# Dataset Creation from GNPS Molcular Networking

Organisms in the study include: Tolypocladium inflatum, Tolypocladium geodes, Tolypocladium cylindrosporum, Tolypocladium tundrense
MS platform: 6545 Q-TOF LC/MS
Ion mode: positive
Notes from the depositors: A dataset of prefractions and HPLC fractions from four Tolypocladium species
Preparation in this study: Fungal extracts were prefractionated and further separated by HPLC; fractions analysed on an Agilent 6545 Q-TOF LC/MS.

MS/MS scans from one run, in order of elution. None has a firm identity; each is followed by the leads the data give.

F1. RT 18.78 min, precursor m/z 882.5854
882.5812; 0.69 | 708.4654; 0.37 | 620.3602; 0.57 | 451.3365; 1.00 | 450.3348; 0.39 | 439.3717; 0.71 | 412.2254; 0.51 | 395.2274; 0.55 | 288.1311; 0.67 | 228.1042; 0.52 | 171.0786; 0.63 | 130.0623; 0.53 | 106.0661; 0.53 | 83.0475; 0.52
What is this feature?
No confident match or formula.

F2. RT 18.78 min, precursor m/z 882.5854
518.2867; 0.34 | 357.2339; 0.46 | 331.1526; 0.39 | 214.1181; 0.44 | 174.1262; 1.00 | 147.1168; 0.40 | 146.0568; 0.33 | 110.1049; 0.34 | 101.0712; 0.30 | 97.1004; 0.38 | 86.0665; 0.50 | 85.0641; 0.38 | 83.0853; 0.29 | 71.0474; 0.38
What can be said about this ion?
Small ions: 147.1168 C11H15+, 101.0712 C4H9N2O+, 97.1004 C7H13+, 83.0853 C6H11+.

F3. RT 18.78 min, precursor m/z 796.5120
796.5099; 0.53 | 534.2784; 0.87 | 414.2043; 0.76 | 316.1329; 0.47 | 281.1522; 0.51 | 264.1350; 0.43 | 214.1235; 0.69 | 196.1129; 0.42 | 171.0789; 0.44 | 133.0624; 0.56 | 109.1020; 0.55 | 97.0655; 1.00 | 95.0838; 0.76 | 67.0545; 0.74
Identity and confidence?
Small ions: 109.1020 C8H13+, 97.0655 C6H9O+, 67.0545 C5H7+.

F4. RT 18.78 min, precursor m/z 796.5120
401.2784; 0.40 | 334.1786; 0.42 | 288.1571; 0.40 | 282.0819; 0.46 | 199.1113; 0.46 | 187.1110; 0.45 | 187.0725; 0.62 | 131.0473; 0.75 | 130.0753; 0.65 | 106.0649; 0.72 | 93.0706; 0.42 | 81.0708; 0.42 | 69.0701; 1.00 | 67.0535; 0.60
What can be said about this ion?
Small ions: 106.0649 C7H8N+, 93.0706 C7H9+, 81.0708 C6H9+, 69.0701 C5H9+, 67.0535 C5H7+.

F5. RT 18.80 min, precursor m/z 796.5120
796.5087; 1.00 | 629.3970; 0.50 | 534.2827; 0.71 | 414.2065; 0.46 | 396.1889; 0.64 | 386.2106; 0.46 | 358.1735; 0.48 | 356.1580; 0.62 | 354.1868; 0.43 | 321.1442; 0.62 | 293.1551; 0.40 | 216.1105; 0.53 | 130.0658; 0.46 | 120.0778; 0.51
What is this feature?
Small ions: 130.0658 C9H8N+.

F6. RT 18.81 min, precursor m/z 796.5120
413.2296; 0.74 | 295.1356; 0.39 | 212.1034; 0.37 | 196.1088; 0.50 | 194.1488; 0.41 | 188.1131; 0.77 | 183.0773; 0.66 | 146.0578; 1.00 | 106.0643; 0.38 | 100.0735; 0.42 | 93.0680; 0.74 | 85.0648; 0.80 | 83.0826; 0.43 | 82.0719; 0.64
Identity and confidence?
Small ions: 106.0643 C7H8N+.

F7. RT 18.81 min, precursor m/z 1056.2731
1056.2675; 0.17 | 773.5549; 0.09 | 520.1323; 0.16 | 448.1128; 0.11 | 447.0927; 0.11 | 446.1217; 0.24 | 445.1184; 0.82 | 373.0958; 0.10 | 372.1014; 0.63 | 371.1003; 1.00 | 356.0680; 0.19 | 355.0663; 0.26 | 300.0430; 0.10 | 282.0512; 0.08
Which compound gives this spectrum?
Reads as siloxane background ion. A better scan would help confirm this. (p = 0.93)

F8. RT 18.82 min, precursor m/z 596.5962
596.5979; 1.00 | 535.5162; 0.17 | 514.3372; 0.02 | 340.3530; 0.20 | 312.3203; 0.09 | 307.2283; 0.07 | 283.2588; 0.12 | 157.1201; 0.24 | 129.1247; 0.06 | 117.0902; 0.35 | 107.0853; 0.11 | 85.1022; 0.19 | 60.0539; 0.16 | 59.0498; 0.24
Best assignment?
Best ion formula, uncertain: C38H78NO3+. A better scan would help confirm this.
